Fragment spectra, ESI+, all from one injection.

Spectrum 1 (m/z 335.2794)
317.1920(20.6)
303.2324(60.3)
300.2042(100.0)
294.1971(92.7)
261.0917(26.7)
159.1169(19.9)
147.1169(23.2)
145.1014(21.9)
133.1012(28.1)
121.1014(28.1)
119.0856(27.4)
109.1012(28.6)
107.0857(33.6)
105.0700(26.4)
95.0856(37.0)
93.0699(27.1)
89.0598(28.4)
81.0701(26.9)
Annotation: Ion C18H39O5+, likely [M+H]+ of C18H38O5; structure open. Likely class: Organooxygen compounds. This scan alone may not settle the call. tR 10.4 min.
Peaks: 81.0701 C6H9+; 93.0699 C7H9+; 95.0856 C7H11+; 105.0700 C8H9+; 107.0857 C8H11+; 109.1012 C8H13+; 119.0856 C9H11+; 121.1014 C9H13+; 133.1012 C10H13+; 145.1014 C11H13+; 147.1169 C11H15+; 159.1169 C12H15+
Possible structures for C18H38O5 [M+H]+ (probability): 2-[2-[2-(2-decoxyethoxy)ethoxy]ethoxy]ethanol, CCCCCCCCCCOCCOCCOCCOCCO, p=0.30; 2-[2-[2-[2-(3-methylnonoxy)ethoxy]ethoxy]ethoxy]ethanol, CCCCCCC(C)CCOCCOCCOCCOCCO, p=0.07; 2-[2-[2-[2-(8-methylnonoxy)ethoxy]ethoxy]ethoxy]ethanol, CC(C)CCCCCCCOCCOCCOCCOCCO, p=0.05; 2-[2-[2-[2-(7-methylnonoxy)ethoxy]ethoxy]ethoxy]ethanol, CCC(C)CCCCCCOCCOCCOCCOCCO, p=0.03; none of these, p=0.55

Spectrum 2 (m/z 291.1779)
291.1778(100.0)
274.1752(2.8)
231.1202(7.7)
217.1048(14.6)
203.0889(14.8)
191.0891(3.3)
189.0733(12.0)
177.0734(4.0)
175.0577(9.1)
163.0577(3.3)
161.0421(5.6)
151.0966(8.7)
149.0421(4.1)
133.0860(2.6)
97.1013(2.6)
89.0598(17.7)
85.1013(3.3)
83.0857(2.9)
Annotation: Tentative composition C18H27OS+. tR 10.4 min.
Peaks: 83.0857 C6H11+; 85.1013 C6H13+; 97.1013 C7H13+; 149.0421 C9H9S+; 161.0421 C10H9S+; 163.0577 C10H11S+; 175.0577 C11H11S+; 177.0734 C11H13S+; 189.0733 C12H13S+; 191.0891 C12H15S+; 203.0889 C13H15S+ (C5H12O lost); 217.1048 C14H17S+ (C4H10O lost); 231.1202 C15H19S+ (C3H8O lost); 274.1752 C18H26S+•; 291.1778 C18H27OS+ precursor

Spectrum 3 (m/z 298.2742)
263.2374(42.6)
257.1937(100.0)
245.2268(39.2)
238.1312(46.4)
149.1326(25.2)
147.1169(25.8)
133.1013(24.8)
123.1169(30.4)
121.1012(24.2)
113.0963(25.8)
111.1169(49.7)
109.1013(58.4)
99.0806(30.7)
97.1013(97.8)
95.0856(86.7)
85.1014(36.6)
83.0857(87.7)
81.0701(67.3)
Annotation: The ion is C18H36NO2+. Likely class: Fatty Acyls. tR 10.4 min.
Peaks: 81.0701 C6H9+; 83.0857 C6H11+; 85.1014 C6H13+; 95.0856 C7H11+; 97.1013 C7H13+; 99.0806 C6H11O+; 109.1013 C8H13+; 111.1169 C8H15+; 113.0963 C7H13O+; 121.1012 C9H13+; 123.1169 C9H15+; 133.1013 C10H13+; 147.1169 C11H15+; 149.1326 C11H17+; 245.2268 C18H29+ (2 H2O + NH3 lost); 263.2374 C18H31O+ (H2O + NH3 lost)

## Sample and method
Source given for the study: environmental samples
MS platform: Q Exactive
Study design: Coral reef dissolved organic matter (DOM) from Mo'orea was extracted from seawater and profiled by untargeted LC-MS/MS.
Sample: setting: coral reef, Mo'orea; method: Q Exactive LC-MS/MS, PPL extract; material: seawater DOM (PPL extract)
Dataset: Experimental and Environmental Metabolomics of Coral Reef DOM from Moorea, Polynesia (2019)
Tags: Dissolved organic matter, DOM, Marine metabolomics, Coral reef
